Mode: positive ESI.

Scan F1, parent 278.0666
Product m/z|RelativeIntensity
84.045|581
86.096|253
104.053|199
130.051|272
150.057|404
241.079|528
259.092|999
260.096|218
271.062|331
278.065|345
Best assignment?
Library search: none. No confident formula. tR 41 s.

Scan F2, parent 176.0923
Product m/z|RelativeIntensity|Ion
84.044|443|C4H6NO+ loss of C3H8O3
102.059|72|
104.069|92|
118.086|97|C5H12NO2+ loss of C2H2O2
129.101|82|
130.050|656|C5H8NO3+ loss of C2H6O
130.086|601|C6H12NO2+ loss of CH2O2
131.039|92|
158.069|69|
176.091|999|C7H14NO4+ precursor
Identity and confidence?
C7H14NO4+; most likely C7H13NO4 as [M+H]+. No structure assigned. This scan alone may not settle the call. tR 54 s.
Ranked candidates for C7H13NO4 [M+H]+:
  Poly(gamma-ethyl L-glutamate), CCOC(=O)CCC(N)C(=O)O: 31%
  something else: 69%

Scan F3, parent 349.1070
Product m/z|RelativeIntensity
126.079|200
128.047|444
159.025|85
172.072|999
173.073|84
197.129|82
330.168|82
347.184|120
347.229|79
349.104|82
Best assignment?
Tentatively Cc1ncc([N+](=O)[O-])n1CCOC1OC(C(=O)O)C(O)C(O)C1O or a related isomer (C12H17N3O9, [M+H]+). Class: Organooxygen compounds. What was isolated is the M+1 isotope of that ion. tR 77 s.

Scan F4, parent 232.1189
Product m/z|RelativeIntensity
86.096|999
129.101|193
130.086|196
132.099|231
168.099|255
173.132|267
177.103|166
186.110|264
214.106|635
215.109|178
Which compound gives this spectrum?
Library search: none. No confident formula. Fragments with one fitting formula: 130.086 C6H12NO2+. tR 145 s.

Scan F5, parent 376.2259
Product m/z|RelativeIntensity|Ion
86.096|338|C5H12N+
104.053|170|C4H10NS+
116.071|216|C5H10NO2+
120.082|381|C8H10N+
136.074|136|
172.117|340|
217.138|999|C10H21N2OS+
245.132|653|C11H21N2O2S+
245.187|155|C12H25N2O3+
376.224|458|C17H34N3O4S+ precursor
Best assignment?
Ion formula probably C17H34N3O4S+. The call may need more than this one scan. tR 179 s.

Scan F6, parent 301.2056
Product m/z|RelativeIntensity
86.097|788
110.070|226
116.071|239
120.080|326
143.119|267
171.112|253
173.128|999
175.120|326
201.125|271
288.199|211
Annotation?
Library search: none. No confident formula. tR 188 s.

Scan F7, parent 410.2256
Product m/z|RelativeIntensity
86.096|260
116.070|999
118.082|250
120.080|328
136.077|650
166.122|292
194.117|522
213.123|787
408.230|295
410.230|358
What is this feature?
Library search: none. No confident formula. Fragments with one fitting formula: 116.070 C5H10NO2+, 86.096 C5H12N+. tR 239 s.

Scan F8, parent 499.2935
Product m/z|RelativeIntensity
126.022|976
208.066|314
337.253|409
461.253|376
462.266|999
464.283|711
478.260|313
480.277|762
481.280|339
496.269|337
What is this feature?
Ion formula probably C26H44NO6S+. What was isolated is the M+1 isotope of that ion. tR 259 s.

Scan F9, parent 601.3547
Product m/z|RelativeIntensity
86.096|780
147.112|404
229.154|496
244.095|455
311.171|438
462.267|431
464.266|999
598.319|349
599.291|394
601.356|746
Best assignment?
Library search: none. No confident formula. tR 271 s.

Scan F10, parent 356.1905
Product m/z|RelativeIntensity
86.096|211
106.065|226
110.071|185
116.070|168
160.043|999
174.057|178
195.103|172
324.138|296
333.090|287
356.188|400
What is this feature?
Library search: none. No confident formula. Fragments with one fitting formula: 110.071 C5H8N3+, 106.065 C7H8N+. tR 277 s.

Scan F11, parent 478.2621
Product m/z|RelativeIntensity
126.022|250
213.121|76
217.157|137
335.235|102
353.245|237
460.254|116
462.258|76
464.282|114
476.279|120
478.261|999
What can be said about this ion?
Composition C26H40NO5S+; not identified further. tR 314 s.

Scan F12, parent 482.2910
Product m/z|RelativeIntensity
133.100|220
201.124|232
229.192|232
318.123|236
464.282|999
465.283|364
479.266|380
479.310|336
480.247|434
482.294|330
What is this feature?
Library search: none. No confident formula. Precursor loses H2O to 464.282. tR 349 s.

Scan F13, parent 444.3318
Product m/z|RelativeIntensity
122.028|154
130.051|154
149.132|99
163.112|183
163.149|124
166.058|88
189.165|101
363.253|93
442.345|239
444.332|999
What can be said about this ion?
Ion formula probably C24H46NO6+. This ion alone may not settle the call. tR 359 s.

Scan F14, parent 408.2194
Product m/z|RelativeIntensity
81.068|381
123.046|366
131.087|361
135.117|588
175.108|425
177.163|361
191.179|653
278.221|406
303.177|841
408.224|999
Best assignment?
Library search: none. No confident formula. Fragments with one fitting formula: 135.117 C10H15+. tR 383 s.

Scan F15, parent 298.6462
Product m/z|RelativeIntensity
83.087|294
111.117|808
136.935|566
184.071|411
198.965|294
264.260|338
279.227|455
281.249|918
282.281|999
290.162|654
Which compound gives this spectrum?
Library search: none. No confident formula. tR 464 s.

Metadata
Sample origin: Mus musculus
Acquired on: maXis
Study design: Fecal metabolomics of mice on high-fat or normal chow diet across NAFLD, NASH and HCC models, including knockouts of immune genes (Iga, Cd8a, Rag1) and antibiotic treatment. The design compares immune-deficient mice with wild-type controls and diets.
Extract: ethanol-water (9:1)
Method: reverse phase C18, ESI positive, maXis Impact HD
Antibiotics: ampicillin, vancomycin, neomycin, metronidazole
Strain: C57Bl/6
Time: 11 months
Treatment: high-fat diet
Health: NASH, obesity, HCC, ABX
Material: feces
Study: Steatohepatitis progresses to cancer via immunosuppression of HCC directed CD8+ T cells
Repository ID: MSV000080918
